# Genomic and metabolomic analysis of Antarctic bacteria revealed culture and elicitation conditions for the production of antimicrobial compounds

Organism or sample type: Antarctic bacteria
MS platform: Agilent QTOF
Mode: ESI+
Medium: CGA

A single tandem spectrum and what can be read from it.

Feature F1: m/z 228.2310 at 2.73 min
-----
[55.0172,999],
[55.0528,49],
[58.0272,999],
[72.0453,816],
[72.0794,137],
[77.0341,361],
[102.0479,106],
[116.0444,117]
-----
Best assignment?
Ion C14H30NO+, likely [M+H]+ of C14H29NO; structure open. A better scan would help confirm this. Estimated probability 0.82.
Peaks: 72.0794 C4H10N+ (loss of C10H20O); 72.0453 C3H6NO+ (loss of C11H24); 58.0272 C2H4NO+ (loss of C12H26); 55.0528 C4H7+ (loss of C10H23NO); 55.0172 C3H3O+ (loss of C11H27N)
Candidates for C14H29NO [M+H]+, with the chance of each: Tetradecanamide, CCCCCCCCCCCCCC(N)=O 0.16; NN-Dimethyllauramide, CCCCCCCCCCCC(=O)N(C)C 0.03; not listed 0.81
